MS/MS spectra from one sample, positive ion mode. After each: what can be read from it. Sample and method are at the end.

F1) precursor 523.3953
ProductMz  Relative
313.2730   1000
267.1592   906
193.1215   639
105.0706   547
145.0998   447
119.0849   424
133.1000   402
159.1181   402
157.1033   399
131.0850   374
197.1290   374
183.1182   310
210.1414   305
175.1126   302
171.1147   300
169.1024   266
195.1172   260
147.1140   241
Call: Small ions: 131.0850 C10H11+, 119.0849 C9H11+, 105.0706 C8H9+. No confident formula. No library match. Retention time: 8.1 min.

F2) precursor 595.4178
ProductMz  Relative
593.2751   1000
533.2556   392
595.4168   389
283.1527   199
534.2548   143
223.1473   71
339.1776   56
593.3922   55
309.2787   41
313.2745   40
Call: Ion formula C32H60NaO8+; adduct and structure open. This scan alone may not settle the call. Much of the strong signal is not assigned to this ion. Retention time: 8.1 min.

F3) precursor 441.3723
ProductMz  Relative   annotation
441.3709   1000       C30H49O2+ (precursor)
287.2374   173        C20H31O+
189.1638   139        C14H21+
135.1174   123        C10H15+
191.1808   109
233.1911   108        C16H25O+
235.1679   90
177.1646   87         C13H21+
149.0973   84
109.1020   76         C8H13+
215.1780   73
141.0525   71
147.1169   64         C11H15+
205.1947   62         C15H25+
95.0860    62         C7H11+
175.1498   57
107.0857   56         C8H11+
149.1320   56         C11H17+
Call: Likely 11-oxo-alpha-amyrin, CC1CCC2(C)CCC3(C)C(=CC(=O)C4C5(C)CCC(O)C(C)(C)C5CCC43C)C2C1C (C30H48O2, [M+H]+). Class: Prenol lipids. Retention time: 8.2 min.
Possible structures for C30H48O2 [M+H]+ (probability): 11-oxo-alpha-amyrin, CC1CCC2(C)CCC3(C)C(=CC(=O)C4C5(C)CCC(O)C(C)(C)C5CCC43C)C2C1C 0.71; 11-oxo-beta-amyrin, CC1(C)CCC2(C)CCC3(C)C(=CC(=O)C4C5(C)CCC(O)C(C)(C)C5CCC43C)C2C1 0.16; none of these 0.13

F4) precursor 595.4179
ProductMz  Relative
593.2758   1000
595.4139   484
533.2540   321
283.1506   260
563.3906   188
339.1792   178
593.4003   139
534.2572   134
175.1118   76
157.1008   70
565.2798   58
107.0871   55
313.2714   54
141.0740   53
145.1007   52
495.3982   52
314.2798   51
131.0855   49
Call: Likely formula C32H60O8 ([M+Na]+, ion C32H60NaO8+). Retention time: 8.2 min.

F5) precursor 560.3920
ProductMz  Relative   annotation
560.3936   1000       C31H55NNaO6+ (precursor)
500.3706   303        C29H51NNaO4+ (C2H4O2 lost)
448.2674   274        C23H39NNaO6+
236.1300   227
216.1015   151        C13H14NO2+
388.2432   131
254.1376   124        C11H21NNaO4+
336.1429   85         C15H23NNaO6+
558.3785   73
232.1375   71
449.2649   62
190.1225   57         C12H16NO+
557.3859   56
260.1272   51
276.1218   49         C13H19NNaO4+
205.1674   46
501.3727   44
163.1143   43
Call: Likely formula C31H55NO6 ([M+Na]+, ion C31H55NNaO6+). Retention time: 8.4 min.

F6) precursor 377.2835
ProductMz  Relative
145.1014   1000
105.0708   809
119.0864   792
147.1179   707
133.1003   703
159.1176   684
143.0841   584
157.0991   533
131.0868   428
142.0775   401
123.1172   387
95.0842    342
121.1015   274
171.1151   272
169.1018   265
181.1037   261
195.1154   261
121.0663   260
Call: Ranked ion formulas (unconfirmed): C27H37O+, score 0.75. Under C27H37O+: assigned ions: 169.1018 C13H13+, 159.1176 C12H15+, 147.1179 C11H15+, 145.1014 C11H13+, 123.1172 C9H15+, 121.1015 C9H13+, 119.0864 C9H11+, 105.0708 C8H9+. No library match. Retention time: 8.5 min.

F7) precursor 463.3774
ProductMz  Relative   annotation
139.0744   1000
137.0599   845        C8H9O2+
125.0594   665        C7H9O2+
177.0911   356        C11H13O2+
167.0710   339        C9H11O3+
403.3537   323
127.0396   314        C6H7O3+
445.3647   247
151.0764   223        C9H11O2+
179.0722   215
189.1264   187
127.0747   186        C7H11O2+
417.3706   186
385.3458   183        C27H45O+ (C2H6O3 lost)
109.1010   171        C8H13+
95.0855    156        C7H11+
109.0653   154        C7H9O+
175.1482   151        C13H19+
Call: Best ion formula, uncertain: C29H51O4+. Retention time: 8.5 min.
Possible structures for C29H50O4 [M+H]+ (probability): Alpha-Tocospiro A, CC(=O)C1(O)C(C)=C(C)C(=O)C12CCC(C)(CCCC(C)CCCC(C)CCCC(C)C)O2 0.19; CC(=O)C12OC(C)(CCCC(C)CCCC(C)CCCC(C)C)CCC1(O)C(=O)C(C)=C2C 0.05; (3beta,22R,23R,24S)-3,22,23-Trihydroxystigmastan-6-one, CCC(C(C)C)C(O)C(O)C(C)C1CCC2C3CC(=O)C4CC(O)CCC4(C)C3CCC12C 0.04; none of these 0.72

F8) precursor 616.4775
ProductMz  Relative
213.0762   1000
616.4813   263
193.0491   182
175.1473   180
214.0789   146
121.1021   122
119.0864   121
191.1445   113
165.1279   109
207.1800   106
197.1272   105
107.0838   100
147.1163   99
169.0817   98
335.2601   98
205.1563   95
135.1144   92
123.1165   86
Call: Likely siloxane background ion. This scan alone may not settle the call. Retention time: 8.7 min.

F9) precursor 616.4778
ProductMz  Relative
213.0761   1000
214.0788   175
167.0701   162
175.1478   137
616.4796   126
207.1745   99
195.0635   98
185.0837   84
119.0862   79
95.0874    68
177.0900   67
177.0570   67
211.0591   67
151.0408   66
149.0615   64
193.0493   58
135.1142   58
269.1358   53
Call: Likely siloxane background ion. This scan alone may not settle the call. Retention time: 8.7 min.

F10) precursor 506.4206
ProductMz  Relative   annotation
187.1111   1000       C13H15O+
383.3317   896
173.0954   824        C12H13O+
137.0599   726        C8H9O2+
205.1214   676
401.3405   670        C27H45O2+
443.3509   385        C29H47O3+ (C2H9NO lost)
191.1047   293
121.0652   264        C8H9O+
229.1209   261
193.0867   248        C11H13O3+
177.0918   246        C11H13O2+
121.1017   245        C9H13+
384.3355   222
159.1172   212        C12H15+
215.1066   208        C14H15O2+
277.2892   198        C20H37+
219.1357   197
Call: Likely formula C31H52O4 ([M+NH4]+, ion C31H56NO4+). Retention time: 8.7 min.

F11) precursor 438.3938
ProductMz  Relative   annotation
127.0394   1000       C6H7O3+
225.1480   637        C13H21O3+
267.1948   422        C16H27O3+
253.1803   397        C15H25O3+
183.1006   393
197.1217   358
115.0388   293        C5H7O3+
211.1293   282
109.0277   217        C6H5O2+
393.3359   192        C25H45O3+ (C2H7N lost)
337.2753   180        C21H37O3+
137.1304   158
155.0747   155
149.1350   153
295.2217   151
281.2122   143        C17H29O3+
141.0562   140
128.0405   138
Call: Best ion formula, uncertain: C27H52NO3+. This scan alone may not settle the call. Retention time: 8.8 min.

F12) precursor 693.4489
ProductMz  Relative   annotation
595.4716   1000       C39H63O4+ (H3PO4 lost)
261.2214   840        C18H29O+
335.2577   456        C21H35O3+
596.4762   383
243.2106   238        C18H27+
149.1330   216        C11H17+
135.1170   208        C10H15+
121.1012   204        C9H13+
336.2602   178
262.2271   168
107.0865   160        C8H11+
187.1495   155
317.2484   155        C21H33O2+
173.0213   149        C3H10O6P+
159.1156   139
123.1156   129
95.0850    125        C7H11+
119.0862   122        C9H11+
Call: Probably PA 36:6, C39H65O8P, as [M+H]+. Retention time: 8.9 min.

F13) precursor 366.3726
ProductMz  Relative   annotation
121.1015   1000       C9H13+
95.0863    870        C7H11+
135.1176   811        C10H15+
366.3752   729        C24H48NO+ (precursor)
149.1331   681        C11H17+
107.0863   526        C8H11+
125.0964   500        C8H13O+
114.0921   462        C6H12NO+
97.1022    459        C7H13+
109.1008   412        C8H13+
349.3462   408        C24H45O+ (NH3 lost)
100.0771   396
139.1123   385        C9H15O+
111.1165   340        C8H15+
142.1221   312        C8H16NO+
156.1407   309
128.1078   308        C7H14NO+
111.0799   267        C7H11O+
Call: A weak lead: FA 24:1 amide, C24H47NO, [M+H]+. Retention time: 8.9 min.

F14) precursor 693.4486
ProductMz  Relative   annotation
595.4719   1000       C39H63O4+ (H3PO4 lost)
261.2210   720        C18H29O+
335.2579   466        C21H35O3+
596.4751   412
135.1171   244        C10H15+
121.1011   184        C9H13+
243.2092   150
317.2473   143        C21H33O2+
107.0860   131        C8H11+
149.1328   130        C11H17+
262.2246   128
147.1174   123        C11H15+
173.1326   111        C13H17+
336.2612   110
161.1326   109        C12H17+
597.4774   103
109.1010   101        C8H13+
159.1163   91         C12H15+
Call: Probably PA 36:6, C39H65O8P, as [M+H]+. Retention time: 8.9 min.

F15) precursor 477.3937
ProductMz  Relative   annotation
427.3568   1000       C29H47O2+ (CH6O2 lost)
445.3682   629        C29H49O3+ (CH4O lost)
137.0595   574        C8H9O2+
193.0865   431        C11H13O3+
428.3598   337
151.0746   318        C9H11O2+
446.3712   276
181.0855   269        C10H13O3+
417.3710   234        C28H49O2+ (C2H4O2 lost)
403.3574   231        C27H47O2+ (C3H6O2 lost)
179.0694   225
177.0930   216
167.0720   193
179.1100   126
253.1241   126
207.1366   121
193.1238   120
109.0660   111
Call: Likely formula C30H52O4 ([M+H]+, ion C30H53O4+). This scan alone may not settle the call. Retention time: 9.0 min.

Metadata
Organism or sample type: Acer (maple)
MS platform: maXis
Extract: dichloromethane-methanol (2:1)
Method: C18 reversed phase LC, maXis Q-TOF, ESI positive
Material: maple leaves
Project: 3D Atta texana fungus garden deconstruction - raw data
